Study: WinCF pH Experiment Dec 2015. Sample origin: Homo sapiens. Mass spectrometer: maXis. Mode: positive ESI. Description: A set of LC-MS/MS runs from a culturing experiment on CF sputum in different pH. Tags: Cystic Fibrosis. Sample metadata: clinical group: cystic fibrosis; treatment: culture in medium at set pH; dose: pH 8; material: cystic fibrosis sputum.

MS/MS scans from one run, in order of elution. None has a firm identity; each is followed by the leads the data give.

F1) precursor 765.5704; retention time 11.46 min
- 99.0918=58 = C5H11N2+
- 102.1267=100 = C6H16N+
- 103.1232=54 = C5H15N2+
- 104.1057=59 = C5H14NO+
- 164.0120=39
- 184.0745=54
- 607.3928=48 = C31H60O9P+
- 609.3954=37
- 663.4554=97 = C35H68O9P+
- 664.4652=45
Result: Tentatively the lipid PS O-34:1 (C40H78NO9P, [M+NH4]+).

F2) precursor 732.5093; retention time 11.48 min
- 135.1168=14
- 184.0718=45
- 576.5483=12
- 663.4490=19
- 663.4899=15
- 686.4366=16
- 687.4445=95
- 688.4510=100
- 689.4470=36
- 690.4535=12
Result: Small ions: 135.1168 C10H15+.

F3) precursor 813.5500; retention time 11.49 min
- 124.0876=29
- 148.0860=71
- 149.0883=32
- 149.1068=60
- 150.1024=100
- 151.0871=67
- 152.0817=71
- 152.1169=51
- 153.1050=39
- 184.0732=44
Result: Small ions: 149.1068 C9H13N2+.

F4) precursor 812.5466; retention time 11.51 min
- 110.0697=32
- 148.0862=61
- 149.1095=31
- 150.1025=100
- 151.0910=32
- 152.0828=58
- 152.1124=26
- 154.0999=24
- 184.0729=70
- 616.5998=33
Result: No annotation.

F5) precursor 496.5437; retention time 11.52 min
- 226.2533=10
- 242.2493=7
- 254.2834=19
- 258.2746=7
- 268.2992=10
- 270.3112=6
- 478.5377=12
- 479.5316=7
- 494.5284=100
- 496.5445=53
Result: Tentative composition C33H70NO+.

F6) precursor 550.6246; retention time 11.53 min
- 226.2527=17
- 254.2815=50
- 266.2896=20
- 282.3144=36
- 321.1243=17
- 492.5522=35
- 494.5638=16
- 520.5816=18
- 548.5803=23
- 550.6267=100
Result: Tentative composition C38H80N+.

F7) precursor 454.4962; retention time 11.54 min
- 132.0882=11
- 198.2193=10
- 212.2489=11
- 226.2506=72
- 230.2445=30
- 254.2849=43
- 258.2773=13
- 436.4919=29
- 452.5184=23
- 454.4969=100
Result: Tentative composition C30H64NO+.

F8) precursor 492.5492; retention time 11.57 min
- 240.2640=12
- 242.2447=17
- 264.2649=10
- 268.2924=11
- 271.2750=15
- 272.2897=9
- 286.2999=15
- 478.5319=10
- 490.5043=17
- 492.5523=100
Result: Tentative composition C34H70N+. May be an in-source fragment.

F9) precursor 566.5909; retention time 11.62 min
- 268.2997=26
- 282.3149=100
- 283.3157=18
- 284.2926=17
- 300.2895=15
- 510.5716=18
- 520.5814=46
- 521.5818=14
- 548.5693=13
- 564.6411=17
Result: No confident match or formula.

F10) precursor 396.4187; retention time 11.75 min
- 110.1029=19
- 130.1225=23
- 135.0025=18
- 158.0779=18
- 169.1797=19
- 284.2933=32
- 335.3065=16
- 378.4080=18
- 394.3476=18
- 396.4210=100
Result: Tentative composition C26H54NO+. Much of the strong signal is not assigned to this ion.

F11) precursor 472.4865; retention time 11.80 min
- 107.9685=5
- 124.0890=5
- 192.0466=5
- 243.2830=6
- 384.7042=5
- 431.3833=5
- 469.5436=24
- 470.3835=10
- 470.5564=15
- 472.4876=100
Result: Unassigned.

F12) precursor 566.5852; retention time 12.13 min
- 264.2637=12
- 282.2754=11
- 282.3128=100 = C19H40N+
- 283.3185=19
- 520.5818=87 = C36H74N+
- 521.5840=32
- 522.5782=14
- 523.5845=12
- 548.5786=18
- 566.5784=16 = C37H76NO2+ precursor
Result: Tentative composition C37H76NO2+.

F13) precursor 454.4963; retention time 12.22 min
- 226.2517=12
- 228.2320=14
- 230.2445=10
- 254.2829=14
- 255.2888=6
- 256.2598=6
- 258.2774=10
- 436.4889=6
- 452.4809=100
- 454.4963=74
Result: Ion C30H64NO+, likely [M+H]+ of C30H63NO; structure open.

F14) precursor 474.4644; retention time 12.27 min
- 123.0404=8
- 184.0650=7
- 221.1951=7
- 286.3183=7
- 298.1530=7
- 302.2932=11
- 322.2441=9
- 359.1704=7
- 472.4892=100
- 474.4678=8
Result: Tentative composition C30H61NNaO+. This ion alone may not settle the call. Much of the strong signal is not assigned to this ion.

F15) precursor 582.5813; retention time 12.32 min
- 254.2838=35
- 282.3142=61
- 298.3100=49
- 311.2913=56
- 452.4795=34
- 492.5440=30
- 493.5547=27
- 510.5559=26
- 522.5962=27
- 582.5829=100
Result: Formula candidates: C37H76NO3+ (56% of fragment height).
